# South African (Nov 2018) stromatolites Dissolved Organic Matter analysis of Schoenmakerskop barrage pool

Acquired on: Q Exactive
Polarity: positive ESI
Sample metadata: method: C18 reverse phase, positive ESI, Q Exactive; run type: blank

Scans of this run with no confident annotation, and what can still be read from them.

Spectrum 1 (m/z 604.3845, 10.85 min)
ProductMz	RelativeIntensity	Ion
87.044	35	C4H7O2+
121.065	16	C8H9O+
163.075	12	C10H11O2+
177.127	100	C12H17O+
207.101	62	C12H15O3+
219.138	7	C14H19O2+
263.164	68	C16H23O3+
Call: [M+NH4]+ of C34H50O8, probably Cc1cc(CCC(=O)OCCOCCOCCOC(=O)CCc2cc(C)c(O)c(C(C)(C)C)c2)cc(C(C)(C)C)c1O. Class: Benzene and substituted derivatives. (p = 0.85).
Candidates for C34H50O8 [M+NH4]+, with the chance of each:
  Cc1cc(CCC(=O)OCCOCCOCCOC(=O)CCc2cc(C)c(O)c(C(C)(C)C)c2)cc(C(C)(C)C)c1O: 85%
  not listed: 15%

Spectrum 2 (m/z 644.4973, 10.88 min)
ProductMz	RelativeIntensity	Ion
193.131	2	C9H18N2NaO+
363.225	37	C18H32N2NaO4+
457.376	23	C27H50N2NaO2+ (loss of C9H17NO3)
644.497	100	C36H67N3NaO5+ (precursor)
Call: Ion C36H67N3NaO5+, likely [M+Na]+ of C36H67N3O5; structure open. (p = 0.88)

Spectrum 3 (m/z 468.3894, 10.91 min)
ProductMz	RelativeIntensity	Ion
85.101	15	C6H13+
89.060	100
117.091	4	C6H13O2+
133.086	54
177.112	17
257.248	8	C16H33O2+
283.175	18	C12H27O7+ (loss of C12H27N)
451.363	28	C24H51O7+ (loss of NH3)
Call: Ion C24H54NO7+, likely [M+NH4]+ of C24H50O7; structure open. (p = 0.82).
Candidates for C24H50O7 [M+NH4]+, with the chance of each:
  Hexaethylene glycol monododecyl ether, CCCCCCCCCCCCOCCOCCOCCOCCOCCOCCO: 23%
  CCCCCCCCCCC(C)OCCOCCOCCOCCOCCOCCO (in silico): 5%
  not listed: 72%

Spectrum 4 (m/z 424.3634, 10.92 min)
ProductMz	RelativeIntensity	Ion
85.101	17	C6H13+
89.060	100
133.086	56
151.097	5	C6H15O4+
177.112	12
239.149	23	C10H23O6+ (loss of C12H27N)
257.248	5
383.408	7
407.337	31	C22H47O6+ (loss of NH3)
Call: Tentatively Laureth-5, CCCCCCCCCCCCOCCOCCOCCOCCOCCO or a related isomer (C22H46O6, [M+NH4]+). Class: Organooxygen compounds. (p = 0.54).
Candidates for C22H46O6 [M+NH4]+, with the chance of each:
  Laureth-5, CCCCCCCCCCCCOCCOCCOCCOCCOCCO: 54%
  not listed: 46%

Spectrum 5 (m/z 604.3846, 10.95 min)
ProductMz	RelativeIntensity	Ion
87.044	34	C4H7O2+
121.065	17	C8H9O+
163.075	12	C10H11O2+
177.127	100	C12H17O+
207.102	61	C12H15O3+
219.138	7	C14H19O2+
263.164	65	C16H23O3+
Call: [M+NH4]+ of C34H50O8, probably Cc1cc(CCC(=O)OCCOCCOCCOC(=O)CCc2cc(C)c(O)c(C(C)(C)C)c2)cc(C(C)(C)C)c1O. Class: Benzene and substituted derivatives. (p = 0.85).
Candidates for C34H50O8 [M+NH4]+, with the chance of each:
  Cc1cc(CCC(=O)OCCOCCOCCOC(=O)CCc2cc(C)c(O)c(C(C)(C)C)c2)cc(C(C)(C)C)c1O: 85%
  not listed: 15%

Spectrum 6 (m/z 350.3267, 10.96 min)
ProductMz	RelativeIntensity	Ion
85.101	30	C6H13+
89.060	70
107.070	5	C4H11O3+
133.086	17
151.097	100	C6H15O4+ (loss of C13H29N)
333.301	13
Call: Tentatively 2-[2-(2-tridecoxyethoxy)ethoxy]ethanol, CCCCCCCCCCCCCOCCOCCOCCO or a related isomer (C19H40O4, [M+NH4]+). Class: Organooxygen compounds. (p = 0.57).
Candidates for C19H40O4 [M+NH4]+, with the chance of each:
  2-[2-(2-tridecoxyethoxy)ethoxy]ethanol, CCCCCCCCCCCCCOCCOCCOCCO: 57%
  not listed: 43%

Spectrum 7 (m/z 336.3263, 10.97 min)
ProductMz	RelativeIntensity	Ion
79.054	12	C6H7+
81.070	92	C6H9+
83.086	57	C6H11+
85.101	28	C6H13+
89.060	94
91.054	9	C7H7+
93.070	21	C7H9+
95.086	100	C7H11+
97.065	11	C6H9O+
97.101	54	C7H13+
100.076	18	C5H10NO+
105.070	12	C8H9+
107.086	19	C8H11+
109.101	57	C8H13+
111.081	10	C7H11O+
111.117	19	C8H15+
114.091	17	C6H12NO+
119.085	19	C9H11+
121.101	33	C9H13+
123.117	36	C9H15+
128.107	13	C7H14NO+
133.086	22
133.101	24	C10H13+
135.117	29	C10H15+
137.133	18	C10H17+ (loss of C12H25NO)
147.117	22	C11H15+ (loss of C11H27NO)
149.132	19	C11H17+ (loss of C11H25NO)
151.097	81
151.148	11	C11H19+ (loss of C11H23NO)
161.133	21	C12H17+ (loss of C10H25NO)
163.148	12	C12H19+ (loss of C10H23NO)
175.148	15	C13H19+ (loss of C9H23NO)
189.164	12
301.289	46	C22H37+ (loss of H2O + NH3)
319.300	83	C22H39O+ (loss of NH3)
336.328	35	C22H42NO+ (precursor)
Call: Tentative composition C22H42NO+. (p = 0.87)

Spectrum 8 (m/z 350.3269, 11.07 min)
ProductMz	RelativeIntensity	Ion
85.101	4	C6H13+
89.060	74
107.070	5	C4H11O3+
133.086	13
151.097	100	C6H15O4+ (loss of C13H29N)
Call: Tentatively 2-[2-(2-tridecoxyethoxy)ethoxy]ethanol, CCCCCCCCCCCCCOCCOCCOCCO or a related isomer (C19H40O4, [M+NH4]+). Class: Organooxygen compounds. (p = 0.50).
Candidates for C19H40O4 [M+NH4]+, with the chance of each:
  2-[2-(2-tridecoxyethoxy)ethoxy]ethanol, CCCCCCCCCCCCCOCCOCCOCCO: 50%
  2-[2-(2-tridecan-2-yloxyethoxy)ethoxy]ethanol, CCCCCCCCCCCC(C)OCCOCCOCCO: 9%
  not listed: 41%

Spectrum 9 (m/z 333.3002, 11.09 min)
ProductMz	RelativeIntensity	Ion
85.101	9	C6H13+
89.060	100
107.070	7	C4H11O3+
133.086	16
151.097	65	C6H15O4+ (loss of C13H26)
Call: Tentatively 2-[2-(2-tridecoxyethoxy)ethoxy]ethanol, CCCCCCCCCCCCCOCCOCCOCCO or a related isomer (C19H40O4, [M+H]+). Class: Organooxygen compounds. (p = 0.62).
Candidates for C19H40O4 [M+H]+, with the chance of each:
  2-[2-(2-tridecoxyethoxy)ethoxy]ethanol, CCCCCCCCCCCCCOCCOCCOCCO: 62%
  2-[2-[2-(11-methyldodecoxy)ethoxy]ethoxy]ethanol, CC(C)CCCCCCCCCCOCCOCCOCCO: 4%
  not listed: 34%

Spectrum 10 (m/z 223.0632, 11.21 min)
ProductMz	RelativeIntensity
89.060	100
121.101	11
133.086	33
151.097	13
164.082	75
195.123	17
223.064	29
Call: Reads as siloxane background ion. This scan alone may not settle the call. (p = 0.93)

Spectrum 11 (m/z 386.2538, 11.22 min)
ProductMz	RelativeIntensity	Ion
87.044	70	C4H7O2+
89.060	9	C4H9O2+
121.065	29	C8H9O+
131.070	7	C6H11O3+
133.086	7	C6H13O3+
163.076	7	C10H11O2+
177.127	45	C12H17O+
207.102	100	C12H15O3+ (loss of C8H21NO3)
219.139	5
263.165	21
313.165	16	C16H25O6+ (loss of C4H11N)
325.330	7
Call: [M+NH4]+ of C20H32O6, probably Cc1cc(CCC(=O)OCCOCCOCCO)cc(C(C)(C)C)c1O. Class: Benzene and substituted derivatives. (p = 0.80).
Candidates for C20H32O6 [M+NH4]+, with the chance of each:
  Cc1cc(CCC(=O)OCCOCCOCCO)cc(C(C)(C)C)c1O: 80%
  not listed: 20%

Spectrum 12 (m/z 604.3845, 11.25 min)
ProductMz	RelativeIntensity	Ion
87.044	34	C4H7O2+
121.065	17	C8H9O+
163.075	11	C10H11O2+
177.127	100	C12H17O+
207.102	60	C12H15O3+
219.138	7	C14H19O2+
263.164	66	C16H23O3+
Call: [M+NH4]+ of C34H50O8, probably Cc1cc(CCC(=O)OCCOCCOCCOC(=O)CCc2cc(C)c(O)c(C(C)(C)C)c2)cc(C(C)(C)C)c1O. Class: Benzene and substituted derivatives. (p = 0.85).
Candidates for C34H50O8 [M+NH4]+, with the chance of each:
  Cc1cc(CCC(=O)OCCOCCOCCOC(=O)CCc2cc(C)c(O)c(C(C)(C)C)c2)cc(C(C)(C)C)c1O: 85%
  not listed: 15%

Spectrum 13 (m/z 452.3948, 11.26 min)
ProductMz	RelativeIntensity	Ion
85.101	7	C6H13+
89.060	100
133.086	77
149.023	23
151.097	7	C6H15O4+
177.112	14
195.123	6	C8H19O5+
239.149	99	C10H23O6+
Call: Likely CCCCCCCCCCCCCCOCCOCCOCCOCCOCCO or a close isomer (C24H50O6, [M+NH4]+). Class: Organooxygen compounds. (p = 0.74).
Candidates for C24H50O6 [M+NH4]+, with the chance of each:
  CCCCCCCCCCCCCCOCCOCCOCCOCCOCCO: 74%
  not listed: 26%

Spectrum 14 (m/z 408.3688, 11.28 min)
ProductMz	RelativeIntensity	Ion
89.060	73
107.070	7	C4H11O3+
133.086	40
151.097	8	C6H15O4+
177.112	8
195.123	100	C8H19O5+
Call: Tentatively 2-[2-[2-(2-tetradecoxyethoxy)ethoxy]ethoxy]ethanol, CCCCCCCCCCCCCCOCCOCCOCCOCCO or a related isomer (C22H46O5, [M+NH4]+). Class: Organooxygen compounds. (p = 0.64).
Candidates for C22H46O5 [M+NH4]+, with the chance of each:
  2-[2-[2-(2-tetradecoxyethoxy)ethoxy]ethoxy]ethanol, CCCCCCCCCCCCCCOCCOCCOCCOCCO: 64%
  not listed: 36%

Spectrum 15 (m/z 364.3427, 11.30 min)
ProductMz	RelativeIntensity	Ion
89.060	72
107.070	4	C4H11O3+
133.086	12
151.097	100	C6H15O4+
Call: Tentatively 2-[2-(2-tetradecoxyethoxy)ethoxy]ethanol, CCCCCCCCCCCCCCOCCOCCOCCO or a related isomer (C20H42O4, [M+NH4]+). Class: Organooxygen compounds. (p = 0.61).
Candidates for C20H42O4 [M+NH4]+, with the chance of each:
  2-[2-(2-tetradecoxyethoxy)ethoxy]ethanol, CCCCCCCCCCCCCCOCCOCCOCCO: 61%
  not listed: 39%

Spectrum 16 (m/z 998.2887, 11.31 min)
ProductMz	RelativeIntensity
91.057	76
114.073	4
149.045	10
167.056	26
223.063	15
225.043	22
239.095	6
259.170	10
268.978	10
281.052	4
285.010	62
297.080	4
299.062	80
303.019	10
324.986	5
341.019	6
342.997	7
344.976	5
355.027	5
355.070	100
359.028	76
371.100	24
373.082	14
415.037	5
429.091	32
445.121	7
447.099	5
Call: Reads as siloxane background ion. (p = 0.95)
